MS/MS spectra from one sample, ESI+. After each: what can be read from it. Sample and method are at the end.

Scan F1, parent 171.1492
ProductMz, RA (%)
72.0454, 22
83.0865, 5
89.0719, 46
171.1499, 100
Small ions: 89.0719 C3H9N2O+, 83.0865 C6H11+, 72.0454 C3H6NO+. No formula scored well. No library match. Observed at 40.9 min.

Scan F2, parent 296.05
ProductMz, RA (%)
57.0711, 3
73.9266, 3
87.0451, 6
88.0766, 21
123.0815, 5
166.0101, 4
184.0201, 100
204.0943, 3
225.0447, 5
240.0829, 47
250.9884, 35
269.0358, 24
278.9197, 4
Small ions: 88.0766 C4H10NO+, 87.0451 C4H7O2+. No formula scored well. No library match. Observed at 40.4 min.

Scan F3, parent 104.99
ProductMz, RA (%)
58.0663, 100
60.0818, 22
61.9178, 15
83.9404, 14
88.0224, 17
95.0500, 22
No formula scored well. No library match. Observed at 40.7 min.

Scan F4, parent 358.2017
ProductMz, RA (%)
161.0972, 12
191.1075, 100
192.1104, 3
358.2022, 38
No formula scored well. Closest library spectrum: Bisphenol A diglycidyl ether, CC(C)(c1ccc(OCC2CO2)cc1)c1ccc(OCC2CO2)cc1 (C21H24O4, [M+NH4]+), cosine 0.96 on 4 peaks; too weak to name it. Observed at 41.0 min.

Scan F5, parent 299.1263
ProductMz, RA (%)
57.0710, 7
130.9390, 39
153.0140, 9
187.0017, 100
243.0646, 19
Small ions: 57.0710 C4H9+. No formula scored well. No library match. Observed at 40.9 min.

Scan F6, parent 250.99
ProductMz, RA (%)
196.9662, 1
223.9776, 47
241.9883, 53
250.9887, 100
Reads as inorganic or metal-containing ion. (p = 0.80). Observed at 40.6 min.

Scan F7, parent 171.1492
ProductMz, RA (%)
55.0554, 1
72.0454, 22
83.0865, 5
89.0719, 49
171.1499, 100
Small ions: 89.0719 C3H9N2O+, 83.0865 C6H11+, 72.0454 C3H6NO+. No formula scored well. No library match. Observed at 40.7 min.

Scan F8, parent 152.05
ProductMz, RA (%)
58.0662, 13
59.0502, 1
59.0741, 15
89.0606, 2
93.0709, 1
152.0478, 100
Small ions: 89.0606 C4H9O2+, 59.0502 C3H7O+, 58.0662 C3H8N+. No formula scored well. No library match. Observed at 40.9 min.

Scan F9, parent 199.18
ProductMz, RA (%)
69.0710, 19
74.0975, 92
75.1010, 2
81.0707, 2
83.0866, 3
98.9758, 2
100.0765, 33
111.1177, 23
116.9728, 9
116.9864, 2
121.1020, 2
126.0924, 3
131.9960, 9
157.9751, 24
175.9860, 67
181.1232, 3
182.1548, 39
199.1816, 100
Small ions: 111.1177 C8H15+, 100.0765 C5H10NO+, 74.0975 C4H12N+, 69.0710 C5H9+. No formula scored well. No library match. Observed at 40.5 min.

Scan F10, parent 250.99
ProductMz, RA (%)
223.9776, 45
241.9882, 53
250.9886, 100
Reads as inorganic or metal-containing ion. (p = 0.80). Observed at 40.9 min.

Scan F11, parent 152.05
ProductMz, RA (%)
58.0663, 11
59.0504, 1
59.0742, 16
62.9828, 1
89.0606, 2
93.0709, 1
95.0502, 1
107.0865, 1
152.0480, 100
Small ions: 89.0606 C4H9O2+. No formula scored well. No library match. Observed at 40.5 min.

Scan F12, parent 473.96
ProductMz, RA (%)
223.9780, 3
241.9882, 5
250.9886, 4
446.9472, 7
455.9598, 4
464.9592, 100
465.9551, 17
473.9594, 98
Reads as inorganic or metal-containing ion. (p = 0.80). Observed at 41.0 min.

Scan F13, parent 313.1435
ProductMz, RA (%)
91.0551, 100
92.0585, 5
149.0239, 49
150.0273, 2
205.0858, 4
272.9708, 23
Small ions: 91.0551 C7H7+. No formula scored well. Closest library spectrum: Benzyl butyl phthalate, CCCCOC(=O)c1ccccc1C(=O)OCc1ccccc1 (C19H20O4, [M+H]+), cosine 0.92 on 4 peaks; too weak to name it. Observed at 40.7 min.

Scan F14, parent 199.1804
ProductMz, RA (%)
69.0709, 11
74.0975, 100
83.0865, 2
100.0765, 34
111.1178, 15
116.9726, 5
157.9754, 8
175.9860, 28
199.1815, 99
Small ions: 111.1178 C8H15+, 100.0765 C5H10NO+, 74.0975 C4H12N+, 69.0709 C5H9+. No formula scored well. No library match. Observed at 41.1 min.

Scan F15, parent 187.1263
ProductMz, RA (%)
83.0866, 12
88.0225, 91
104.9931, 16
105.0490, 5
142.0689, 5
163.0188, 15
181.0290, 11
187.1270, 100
Small ions: 83.0866 C6H11+. No formula scored well. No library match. Observed at 40.7 min.

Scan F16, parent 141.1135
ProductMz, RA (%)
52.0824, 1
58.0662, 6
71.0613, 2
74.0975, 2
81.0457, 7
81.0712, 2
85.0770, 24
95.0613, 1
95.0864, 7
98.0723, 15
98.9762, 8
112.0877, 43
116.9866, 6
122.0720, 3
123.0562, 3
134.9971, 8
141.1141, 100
Small ions: 85.0770 C4H9N2+, 81.0457 C4H5N2+, 71.0613 C3H7N2+, 58.0662 C3H8N+. No formula scored well. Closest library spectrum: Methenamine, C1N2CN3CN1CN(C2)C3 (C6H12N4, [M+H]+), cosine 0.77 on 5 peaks; too weak to name it. Observed at 40.6 min.

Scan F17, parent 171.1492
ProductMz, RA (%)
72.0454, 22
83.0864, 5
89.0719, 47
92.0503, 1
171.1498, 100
Small ions: 89.0719 C3H9N2O+, 83.0864 C6H11+, 72.0454 C3H6NO+. No formula scored well. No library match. Observed at 41.0 min.

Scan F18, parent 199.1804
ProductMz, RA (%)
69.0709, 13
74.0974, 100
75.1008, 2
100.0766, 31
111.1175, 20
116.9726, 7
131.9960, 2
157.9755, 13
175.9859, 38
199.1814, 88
Small ions: 111.1175 C8H15+, 100.0766 C5H10NO+, 74.0974 C4H12N+, 69.0709 C5H9+. No formula scored well. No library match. Observed at 40.9 min.

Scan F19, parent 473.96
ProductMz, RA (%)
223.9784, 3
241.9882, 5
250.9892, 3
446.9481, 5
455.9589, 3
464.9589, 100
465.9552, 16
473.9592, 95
Reads as inorganic or metal-containing ion. (p = 0.80). Observed at 40.8 min.

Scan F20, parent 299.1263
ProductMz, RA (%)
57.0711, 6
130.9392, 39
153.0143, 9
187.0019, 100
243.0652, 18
No formula scored well. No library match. Observed at 41.1 min.

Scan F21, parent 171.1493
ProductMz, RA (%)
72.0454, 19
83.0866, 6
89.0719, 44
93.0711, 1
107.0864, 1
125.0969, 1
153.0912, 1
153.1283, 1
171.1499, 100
Small ions: 89.0719 C3H9N2O+, 83.0866 C6H11+, 72.0454 C3H6NO+. No formula scored well. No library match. Observed at 40.4 min.

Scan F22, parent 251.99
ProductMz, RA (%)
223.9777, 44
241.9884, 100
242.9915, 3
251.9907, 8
Reads as inorganic or metal-containing ion. (p = 0.80). Observed at 41.0 min.

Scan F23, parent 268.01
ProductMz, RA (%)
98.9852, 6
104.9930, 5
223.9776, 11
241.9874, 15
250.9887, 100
Reads as inorganic or metal-containing ion. (p = 0.80). Observed at 41.0 min.

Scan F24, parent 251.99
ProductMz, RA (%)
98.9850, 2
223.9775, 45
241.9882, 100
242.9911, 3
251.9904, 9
Reads as inorganic or metal-containing ion. (p = 0.80). Observed at 40.6 min.

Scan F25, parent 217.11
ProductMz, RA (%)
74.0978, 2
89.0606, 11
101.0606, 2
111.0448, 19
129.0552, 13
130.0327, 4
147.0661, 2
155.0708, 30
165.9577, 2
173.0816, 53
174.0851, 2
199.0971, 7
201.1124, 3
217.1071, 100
No formula scored well. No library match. Observed at 40.8 min.

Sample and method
Sample origin: Avena barbata
MS platform: Q Exactive
Preparation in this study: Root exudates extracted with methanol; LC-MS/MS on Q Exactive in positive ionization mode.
Time: 6 weeks
Setting: hydroponic culture
Material: root exudate
Method: positive mode, MS/MS, Q Exactive
Extract: methanol
Data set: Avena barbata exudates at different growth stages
